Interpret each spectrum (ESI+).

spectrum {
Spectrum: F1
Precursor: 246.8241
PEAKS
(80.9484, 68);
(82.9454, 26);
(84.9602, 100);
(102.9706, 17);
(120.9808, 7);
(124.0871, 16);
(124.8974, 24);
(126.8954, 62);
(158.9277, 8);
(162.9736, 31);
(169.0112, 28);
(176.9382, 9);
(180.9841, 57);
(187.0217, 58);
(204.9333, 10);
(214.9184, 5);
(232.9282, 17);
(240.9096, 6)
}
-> Likely inorganic or metal-containing ion. Eluted at 53 s.

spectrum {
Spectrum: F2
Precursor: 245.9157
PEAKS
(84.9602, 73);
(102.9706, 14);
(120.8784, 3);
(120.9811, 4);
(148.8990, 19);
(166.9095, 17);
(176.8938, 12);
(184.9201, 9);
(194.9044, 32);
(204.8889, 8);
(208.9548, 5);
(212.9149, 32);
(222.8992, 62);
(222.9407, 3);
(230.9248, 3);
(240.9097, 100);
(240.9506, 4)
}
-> Likely inorganic or metal-containing ion. Eluted at 55 s.

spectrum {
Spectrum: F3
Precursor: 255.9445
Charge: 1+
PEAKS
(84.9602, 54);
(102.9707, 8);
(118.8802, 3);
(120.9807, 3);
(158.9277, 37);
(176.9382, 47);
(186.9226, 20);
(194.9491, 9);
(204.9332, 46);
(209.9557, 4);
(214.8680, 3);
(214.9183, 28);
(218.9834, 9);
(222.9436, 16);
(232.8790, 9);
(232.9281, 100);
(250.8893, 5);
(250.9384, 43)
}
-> Likely inorganic or metal-containing ion. Eluted at 56 s.

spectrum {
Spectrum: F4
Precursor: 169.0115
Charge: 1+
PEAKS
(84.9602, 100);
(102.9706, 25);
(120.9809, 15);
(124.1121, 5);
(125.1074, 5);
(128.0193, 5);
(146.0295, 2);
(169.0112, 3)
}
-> Likely inorganic or metal-containing ion. Eluted at 57 s.

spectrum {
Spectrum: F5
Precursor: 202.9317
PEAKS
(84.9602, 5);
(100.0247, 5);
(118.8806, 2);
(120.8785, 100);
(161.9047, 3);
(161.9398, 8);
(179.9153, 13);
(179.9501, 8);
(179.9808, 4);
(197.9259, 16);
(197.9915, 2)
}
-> Likely inorganic or metal-containing ion. Eluted at 58 s.

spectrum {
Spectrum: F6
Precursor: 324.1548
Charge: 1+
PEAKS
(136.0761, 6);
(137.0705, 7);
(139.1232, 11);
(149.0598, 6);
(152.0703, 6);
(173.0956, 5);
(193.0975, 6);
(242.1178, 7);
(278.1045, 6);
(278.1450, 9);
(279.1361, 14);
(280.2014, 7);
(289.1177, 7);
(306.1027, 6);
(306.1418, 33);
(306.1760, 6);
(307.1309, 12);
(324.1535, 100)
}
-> Neutral losses: H2O + NH3 to 289.1177. Low-mass fragments fit 139.1232 C8H15N2+, 136.0761 C8H10NO+. Eluted at 177 s.

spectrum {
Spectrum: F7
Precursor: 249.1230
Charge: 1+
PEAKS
(105.0702, 3) = C8H9+ loss of C5H8N2O3;
(119.0861, 3) = C9H11+ loss of C4H6N2O3;
(133.1015, 4) = C10H13+ loss of C3H4N2O3;
(147.0804, 3) = C10H11O+ loss of C3H6N2O2;
(147.1172, 2) = C11H15+ loss of C2H2N2O3;
(157.1014, 2) = C12H13+ loss of CH4N2O3;
(161.0963, 4) = C11H13O+ loss of C2H4N2O2;
(175.0747, 3) = C11H11O2+ loss of C2H6N2O;
(187.1237, 6) = C12H15N2+ loss of CH2O3;
(189.1277, 2);
(190.0870, 3) = C11H12NO2+ loss of C2H5NO;
(203.1196, 5);
(203.1439, 3);
(204.1019, 4) = C12H14NO2+ loss of CH3NO;
(205.1337, 3) = C12H17N2O+ loss of CO2;
(231.1131, 57) = C13H15N2O2+ loss of H2O;
(231.1378, 3);
(249.1246, 100) = precursor
}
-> Composition C13H17N2O3+; not identified further. This scan alone may not settle the call. Eluted at 191 s.

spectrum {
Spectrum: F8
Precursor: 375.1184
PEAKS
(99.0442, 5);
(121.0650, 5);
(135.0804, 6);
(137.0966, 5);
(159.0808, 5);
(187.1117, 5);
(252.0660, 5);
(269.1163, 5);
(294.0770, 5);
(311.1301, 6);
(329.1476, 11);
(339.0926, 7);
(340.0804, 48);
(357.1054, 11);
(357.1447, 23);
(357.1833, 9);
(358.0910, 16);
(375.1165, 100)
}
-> Low-mass fragments fit 137.0966 C9H13O+, 121.0650 C8H9O+, 99.0442 C5H7O2+. Eluted at 199 s.

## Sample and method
Source given for the study: environmental samples
Instrument: Q Exactive
Preparation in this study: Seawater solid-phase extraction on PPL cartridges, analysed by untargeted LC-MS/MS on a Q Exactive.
Extract: PPL solid-phase extraction
Material: coastal sea water DOM
Study: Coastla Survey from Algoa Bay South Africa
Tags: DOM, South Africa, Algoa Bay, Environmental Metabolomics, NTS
